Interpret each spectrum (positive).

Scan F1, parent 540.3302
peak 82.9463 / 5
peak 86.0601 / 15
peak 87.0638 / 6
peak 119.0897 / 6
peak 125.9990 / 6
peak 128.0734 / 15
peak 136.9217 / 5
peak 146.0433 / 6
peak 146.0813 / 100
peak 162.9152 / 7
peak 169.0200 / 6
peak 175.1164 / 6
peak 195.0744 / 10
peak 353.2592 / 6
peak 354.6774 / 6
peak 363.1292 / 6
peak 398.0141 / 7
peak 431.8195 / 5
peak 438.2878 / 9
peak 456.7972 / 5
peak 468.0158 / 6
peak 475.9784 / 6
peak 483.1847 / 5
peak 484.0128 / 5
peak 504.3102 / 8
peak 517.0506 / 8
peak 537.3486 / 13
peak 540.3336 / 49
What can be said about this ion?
Fragments with one fitting formula: 146.0813 C6H12NO3+, 86.0601 C4H8NO+. Retention time: 355 s.

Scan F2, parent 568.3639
peak 81.0684 / 5
peak 86.0592 / 10 C4H8NO+
peak 110.0574 / 3
peak 128.0715 / 11 C6H10NO2+
peak 146.0820 / 100 C6H12NO3+
peak 147.0882 / 7
peak 164.0046 / 3
peak 164.8010 / 4
peak 291.0124 / 4
peak 300.2861 / 4
peak 365.2413 / 5
peak 371.2301 / 5
peak 394.1411 / 4
peak 397.3620 / 4
peak 404.2660 / 4
peak 470.7861 / 4
peak 497.7641 / 4
peak 503.3140 / 5 C33H43O4+
peak 507.8489 / 4
peak 511.2662 / 4
peak 513.4088 / 5
peak 524.8081 / 4
peak 532.3418 / 5 C34H46NO4+
peak 535.2754 / 4
peak 536.5135 / 4
peak 566.3325 / 8
peak 566.4366 / 4
peak 568.3640 / 55 precursor
What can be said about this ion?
Tentative composition C34H50NO6+. Estimated probability 0.55. Retention time: 394 s.

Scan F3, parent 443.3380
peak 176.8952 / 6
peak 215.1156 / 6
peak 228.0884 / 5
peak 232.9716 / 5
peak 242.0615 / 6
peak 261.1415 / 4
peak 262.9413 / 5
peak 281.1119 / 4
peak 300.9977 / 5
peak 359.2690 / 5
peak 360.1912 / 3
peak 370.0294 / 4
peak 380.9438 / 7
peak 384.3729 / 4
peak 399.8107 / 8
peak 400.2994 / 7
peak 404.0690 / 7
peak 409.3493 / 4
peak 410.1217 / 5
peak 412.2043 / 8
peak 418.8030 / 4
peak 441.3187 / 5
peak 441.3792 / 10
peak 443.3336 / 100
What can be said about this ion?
Tentative composition C23H48NaO6+. This ion alone may not settle the call. Retention time: 396 s.

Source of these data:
Source: Homo sapiens
Instrument: impact
Study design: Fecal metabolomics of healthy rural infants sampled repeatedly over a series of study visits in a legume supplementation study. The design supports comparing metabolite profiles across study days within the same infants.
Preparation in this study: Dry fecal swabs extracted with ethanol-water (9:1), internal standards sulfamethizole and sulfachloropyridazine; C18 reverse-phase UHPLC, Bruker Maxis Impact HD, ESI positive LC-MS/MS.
Clinical group: healthy
Method: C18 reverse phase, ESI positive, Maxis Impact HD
Material: feces
Extract: ethanol-water (9:1)
Time: day 0
Dataset: Malawi Legume Study
MassIVE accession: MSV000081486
